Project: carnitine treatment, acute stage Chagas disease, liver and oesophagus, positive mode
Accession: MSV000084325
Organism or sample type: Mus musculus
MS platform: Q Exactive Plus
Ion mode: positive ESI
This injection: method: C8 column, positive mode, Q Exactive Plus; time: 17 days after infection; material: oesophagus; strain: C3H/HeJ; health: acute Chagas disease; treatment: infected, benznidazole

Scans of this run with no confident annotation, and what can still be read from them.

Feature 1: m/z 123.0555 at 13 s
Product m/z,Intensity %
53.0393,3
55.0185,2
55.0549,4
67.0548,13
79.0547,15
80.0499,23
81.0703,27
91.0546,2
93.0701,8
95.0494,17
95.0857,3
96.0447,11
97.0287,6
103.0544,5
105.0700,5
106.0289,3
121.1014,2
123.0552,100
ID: Composition C6H7N2O+; not identified further.

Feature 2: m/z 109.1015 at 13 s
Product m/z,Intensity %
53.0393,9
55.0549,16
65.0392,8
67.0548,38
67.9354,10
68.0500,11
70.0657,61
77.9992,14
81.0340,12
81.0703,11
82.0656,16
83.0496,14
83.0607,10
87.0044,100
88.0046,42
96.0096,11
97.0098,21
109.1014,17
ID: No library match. No confident formula. Precursor loses C2H4 to 81.0703, C3H6 to 67.0548. Fragments with one fitting formula: 81.0703 C6H9+, 67.0548 C5H7+, 65.0392 C5H5+, 55.0549 C4H7+, 53.0393 C4H5+.

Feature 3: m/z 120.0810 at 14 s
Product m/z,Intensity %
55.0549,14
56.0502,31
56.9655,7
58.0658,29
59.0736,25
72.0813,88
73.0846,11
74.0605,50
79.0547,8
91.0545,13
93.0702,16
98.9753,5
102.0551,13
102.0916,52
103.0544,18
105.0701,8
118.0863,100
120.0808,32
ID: Composition C8H10N+; not identified further.

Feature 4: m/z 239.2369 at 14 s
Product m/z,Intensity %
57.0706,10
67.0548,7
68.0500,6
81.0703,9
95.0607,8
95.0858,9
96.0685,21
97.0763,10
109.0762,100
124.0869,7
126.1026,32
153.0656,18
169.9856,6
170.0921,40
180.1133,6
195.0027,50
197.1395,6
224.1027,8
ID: Composition C16H31O+; not identified further. This scan alone may not settle the call. Some main peaks are unassigned, so the spectrum may be mixed.

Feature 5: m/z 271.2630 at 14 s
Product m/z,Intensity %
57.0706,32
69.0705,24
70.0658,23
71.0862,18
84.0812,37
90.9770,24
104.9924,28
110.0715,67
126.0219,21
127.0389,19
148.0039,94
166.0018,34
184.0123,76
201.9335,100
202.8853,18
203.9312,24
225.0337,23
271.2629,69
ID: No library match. No confident formula. Fragments with one fitting formula: 71.0862 C5H11+, 70.0658 C4H8N+, 69.0705 C5H9+, 57.0706 C4H9+. Commonly read as 70.0658 (proline immonium), though other structures fit.

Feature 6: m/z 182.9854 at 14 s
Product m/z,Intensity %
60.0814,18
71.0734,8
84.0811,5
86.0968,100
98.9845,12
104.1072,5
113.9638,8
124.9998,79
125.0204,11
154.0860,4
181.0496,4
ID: Reads as iron adduct ion (FeC5H7N2O2+). This scan alone may not settle the call.

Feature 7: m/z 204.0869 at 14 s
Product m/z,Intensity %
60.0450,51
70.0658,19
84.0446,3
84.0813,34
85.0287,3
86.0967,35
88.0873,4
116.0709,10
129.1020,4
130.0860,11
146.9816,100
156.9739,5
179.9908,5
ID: Composition C8H14NO5+; not identified further. This scan alone may not settle the call.
Peak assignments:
  m/z 60.0450 C2H6NO+
  m/z 70.0658 C4H8N+
  m/z 84.0813 C5H10N+
  m/z 86.0967 C5H12N+
  m/z 116.0709 C5H10NO2+ loss of C3H4O3
  m/z 130.0860 C6H12NO2+ loss of C2H2O3
Possible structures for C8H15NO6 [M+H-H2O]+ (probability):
  N-Acetyl-glucopyranosylamine, CC(=O)NC1OC(CO)C(O)C(O)C1O (9%)
  N-acetylglucosamine, CC(=O)NC1C(O)OC(CO)C(O)C1O (3%)
  something else (88%)

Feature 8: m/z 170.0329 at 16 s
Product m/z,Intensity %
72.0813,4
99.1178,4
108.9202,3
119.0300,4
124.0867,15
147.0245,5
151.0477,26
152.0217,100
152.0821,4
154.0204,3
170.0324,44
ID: Best ion formula, uncertain: C4H9KN3O2+. Another ion of the same compound would help confirm this.
Peak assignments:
  m/z 152.0217 C4H7KN3O+ loss of H2O
  m/z 170.0324 C4H9KN3O2+ (precursor)

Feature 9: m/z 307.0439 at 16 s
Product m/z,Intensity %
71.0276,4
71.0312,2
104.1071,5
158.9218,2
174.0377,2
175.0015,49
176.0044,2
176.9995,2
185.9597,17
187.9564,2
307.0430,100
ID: Tentatively Inosine, O=c1nc[nH]c2c1ncn2C1OC(CO)C(O)C1O (C10H12N4O5, [M+K]+). Another ion of the same compound would help confirm this.
Peak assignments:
  m/z 175.0015 C5H4KN4O+
  m/z 307.0430 C10H12KN4O5+ (precursor)

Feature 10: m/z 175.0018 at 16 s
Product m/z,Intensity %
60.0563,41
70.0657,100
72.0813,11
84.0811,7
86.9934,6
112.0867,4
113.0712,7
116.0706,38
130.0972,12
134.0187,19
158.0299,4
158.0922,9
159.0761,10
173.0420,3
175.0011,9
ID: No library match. No confident formula.

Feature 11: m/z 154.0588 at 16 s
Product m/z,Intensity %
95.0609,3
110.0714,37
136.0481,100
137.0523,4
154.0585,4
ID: Likely Creatine, CN(CC(=O)O)C(=N)N (C4H9N3O2, [M+Na]+). Class: Carboxylic acids and derivatives. Another ion of the same compound would help confirm this.
Peak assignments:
  m/z 136.0481 C4H7N3NaO+ loss of H2O
  m/z 154.0585 C4H9N3NaO2+ (precursor)

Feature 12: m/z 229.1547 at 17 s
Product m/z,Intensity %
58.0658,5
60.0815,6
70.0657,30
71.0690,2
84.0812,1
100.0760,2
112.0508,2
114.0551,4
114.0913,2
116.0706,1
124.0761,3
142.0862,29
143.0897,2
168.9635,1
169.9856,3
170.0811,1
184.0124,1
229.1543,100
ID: Tentatively Tmap, CC(C(=O)N1CCCC1C(=O)[O-])[N+](C)(C)C (C11H21N2O3, [M]+). Class: Carboxylic acids and derivatives.
Peak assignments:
  m/z 58.0658 C3H8N+
  m/z 60.0815 C3H10N+
  m/z 70.0657 C4H8N+
  m/z 84.0812 C5H10N+
  m/z 100.0760 C5H10NO+
  m/z 114.0551 C5H8NO2+
  m/z 114.0913 C6H12NO+
  m/z 124.0761 C7H10NO+
  m/z 142.0862 C7H12NO2+ loss of C4H9NO
  m/z 229.1543 C11H21N2O3+ (precursor)
Possible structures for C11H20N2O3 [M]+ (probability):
  Tmap, CC(C(=O)N1CCCC1C(=O)[O-])[N+](C)(C)C (70%)
  something else (30%)

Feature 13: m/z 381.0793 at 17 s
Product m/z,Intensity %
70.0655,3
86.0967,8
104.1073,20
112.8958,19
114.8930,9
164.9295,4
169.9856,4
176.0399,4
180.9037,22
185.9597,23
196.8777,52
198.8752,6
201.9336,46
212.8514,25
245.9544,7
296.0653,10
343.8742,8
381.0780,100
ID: Likely inorganic or metal-containing ion.

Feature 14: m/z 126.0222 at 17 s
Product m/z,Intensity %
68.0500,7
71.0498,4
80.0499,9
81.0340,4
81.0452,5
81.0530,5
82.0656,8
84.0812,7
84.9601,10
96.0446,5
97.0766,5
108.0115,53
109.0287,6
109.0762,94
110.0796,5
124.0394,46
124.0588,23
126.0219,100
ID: Composition C2H8NO3S+; not identified further.

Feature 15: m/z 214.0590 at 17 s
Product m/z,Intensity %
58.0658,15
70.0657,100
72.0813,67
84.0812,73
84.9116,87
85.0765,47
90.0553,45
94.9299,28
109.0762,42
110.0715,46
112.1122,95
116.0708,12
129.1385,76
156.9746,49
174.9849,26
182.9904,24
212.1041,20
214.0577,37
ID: Tentatively Citrulline, NC(=O)NCCCC(N)C(=O)O (C6H13N3O3, [M+K]+). The call may need more than this one scan.
Peak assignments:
  m/z 58.0658 C3H8N+
  m/z 70.0657 C4H8N+
  m/z 72.0813 C4H10N+
  m/z 84.0812 C5H10N+
  m/z 85.0765 C4H9N2+
  m/z 90.0553 C3H8NO2+
  m/z 109.0762 C6H9N2+
  m/z 110.0715 C5H8N3+
  m/z 116.0708 C5H10NO2+ loss of CH3KN2O
  m/z 214.0577 C6H13KN3O3+ (precursor)
Possible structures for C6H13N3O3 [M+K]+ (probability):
  Citrulline, NC(=O)NCCCC(N)C(=O)O (51%)
  something else (49%)

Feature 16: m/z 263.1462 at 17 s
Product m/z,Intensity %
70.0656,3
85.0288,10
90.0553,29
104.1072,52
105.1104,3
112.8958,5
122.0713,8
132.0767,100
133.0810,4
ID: Tentatively Creatine, CN(CC(=O)O)C(=N)N (C4H9N3O2, [2M+H]+). Another ion of the same compound would help confirm this.
Peak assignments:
  m/z 85.0288 C4H5O2+
  m/z 90.0553 C3H8NO2+
  m/z 104.1072 C5H14NO+
  m/z 122.0713 C6H8N3+
  m/z 132.0767 C4H10N3O2+

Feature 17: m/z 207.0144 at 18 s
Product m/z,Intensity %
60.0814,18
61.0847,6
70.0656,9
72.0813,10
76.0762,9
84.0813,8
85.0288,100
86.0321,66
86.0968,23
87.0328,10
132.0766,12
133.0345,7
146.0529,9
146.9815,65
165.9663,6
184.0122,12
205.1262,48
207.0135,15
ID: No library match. No confident formula.

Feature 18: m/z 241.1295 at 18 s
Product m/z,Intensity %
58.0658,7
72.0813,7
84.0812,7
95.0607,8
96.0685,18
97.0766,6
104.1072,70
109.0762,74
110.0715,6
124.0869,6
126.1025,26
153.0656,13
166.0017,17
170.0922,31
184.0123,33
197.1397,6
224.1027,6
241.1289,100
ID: Likely Anserine, Cn1cncc1CC(NC(=O)CCN)C(=O)O (C10H16N4O3, [M+H]+).
Peak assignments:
  m/z 58.0658 C3H8N+
  m/z 72.0813 C4H10N+
  m/z 84.0812 C5H10N+
  m/z 95.0607 C5H7N2+ (*Cc1cncn1C)
  m/z 97.0766 C5H9N2+ (*Cc1cncn1C)
  m/z 104.1072 C5H14NO+
  m/z 109.0762 C6H9N2+
  m/z 110.0715 C5H8N3+ histidine immonium
  m/z 124.0869 C6H10N3+
  m/z 126.1025 C6H12N3+
  m/z 153.0656 C7H9N2O2+ (*C(Cc1cncn1C)C(=O)O)
  m/z 170.0922 C7H12N3O2+ (*NC(Cc1cncn1C)C(=O)O)
  m/z 197.1397 C9H17N4O+ loss of CO2
  m/z 224.1027 C10H14N3O3+ loss of NH3
  m/z 241.1289 C10H17N4O3+ (precursor)
Possible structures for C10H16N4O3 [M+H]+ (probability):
  Anserine, Cn1cncc1CC(NC(=O)CCN)C(=O)O (84%)
  Balenine, Cn1cnc(CC(NC(=O)CCN)C(=O)O)c1 (3%)
  something else (13%)

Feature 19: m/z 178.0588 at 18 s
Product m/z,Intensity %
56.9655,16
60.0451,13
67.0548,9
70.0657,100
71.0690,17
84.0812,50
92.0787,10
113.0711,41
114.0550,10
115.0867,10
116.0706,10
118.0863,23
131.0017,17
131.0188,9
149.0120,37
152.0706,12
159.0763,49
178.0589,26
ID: Best ion formula, uncertain: C6H9N3NaO2+. This scan alone may not settle the call. Some main peaks are unassigned, so the spectrum may be mixed.

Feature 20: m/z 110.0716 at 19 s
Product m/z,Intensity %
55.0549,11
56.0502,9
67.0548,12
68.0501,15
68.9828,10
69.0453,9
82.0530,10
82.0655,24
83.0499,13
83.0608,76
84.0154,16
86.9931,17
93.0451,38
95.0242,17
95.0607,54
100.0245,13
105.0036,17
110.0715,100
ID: Composition C5H8N3+; not identified further. May be an in-source fragment.

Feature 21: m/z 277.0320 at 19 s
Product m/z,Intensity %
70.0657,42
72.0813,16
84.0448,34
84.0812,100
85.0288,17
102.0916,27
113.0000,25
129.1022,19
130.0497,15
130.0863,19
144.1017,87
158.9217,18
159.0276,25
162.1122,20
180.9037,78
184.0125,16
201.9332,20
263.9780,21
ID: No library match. No confident formula. Fragments with one fitting formula: 130.0497 C5H8NO3+, 85.0288 C4H5O2+, 84.0448 C4H6NO+, 72.0813 C4H10N+, 70.0657 C4H8N+. Commonly read as 84.0448 (glutamate or glutamine fragment), 70.0657 (proline immonium), though other structures fit.

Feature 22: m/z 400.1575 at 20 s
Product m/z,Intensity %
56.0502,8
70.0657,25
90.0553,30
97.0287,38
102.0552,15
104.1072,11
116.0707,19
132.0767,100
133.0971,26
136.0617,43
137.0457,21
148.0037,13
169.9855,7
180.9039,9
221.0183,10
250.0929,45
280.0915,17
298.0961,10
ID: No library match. No confident formula. Fragments with one fitting formula: 133.0971 C5H13N2O2+, 116.0707 C5H10NO2+, 104.1072 C5H14NO+, 102.0552 C4H8NO2+, 97.0287 C5H5O2+, 90.0553 C3H8NO2+, 70.0657 C4H8N+, 56.0502 C3H6N+. Commonly read as 70.0657 (proline immonium), though other structures fit.

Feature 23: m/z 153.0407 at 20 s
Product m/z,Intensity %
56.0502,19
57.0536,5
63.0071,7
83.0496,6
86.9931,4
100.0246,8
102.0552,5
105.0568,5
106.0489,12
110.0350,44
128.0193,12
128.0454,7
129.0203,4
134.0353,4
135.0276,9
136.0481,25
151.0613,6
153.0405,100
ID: Ion C5H5N4O2+, likely [M+H]+ of C5H4N4O2; structure open.

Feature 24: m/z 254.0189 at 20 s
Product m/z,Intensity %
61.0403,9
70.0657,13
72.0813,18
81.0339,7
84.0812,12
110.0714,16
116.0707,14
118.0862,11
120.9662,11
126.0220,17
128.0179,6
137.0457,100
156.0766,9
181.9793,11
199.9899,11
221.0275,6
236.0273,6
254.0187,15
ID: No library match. No confident formula.

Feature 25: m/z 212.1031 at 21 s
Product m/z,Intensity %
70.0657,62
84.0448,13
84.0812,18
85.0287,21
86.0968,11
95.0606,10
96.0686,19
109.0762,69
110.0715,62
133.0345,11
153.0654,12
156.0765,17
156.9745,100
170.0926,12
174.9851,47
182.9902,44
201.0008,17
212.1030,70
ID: Best ion formula, uncertain: C9H14N3O3+. The call may need more than this one scan.
Peak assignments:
  m/z 70.0657 C4H8N+
  m/z 84.0448 C4H6NO+
  m/z 84.0812 C5H10N+
  m/z 85.0287 C4H5O2+
  m/z 86.0968 C5H12N+
  m/z 95.0606 C5H7N2+
  m/z 109.0762 C6H9N2+
  m/z 110.0715 C5H8N3+
  m/z 153.0654 C7H9N2O2+ loss of C2H5NO
  m/z 156.0765 C6H10N3O2+ loss of C3H4O
  m/z 170.0926 C7H12N3O2+ loss of C2H2O
  m/z 212.1030 C9H14N3O3+ (precursor)
Possible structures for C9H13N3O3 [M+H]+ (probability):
  N-Acetyl-3-methylhistidine, CC(=O)NC(Cc1cncn1C)C(=O)O (37%)
  something else (63%)
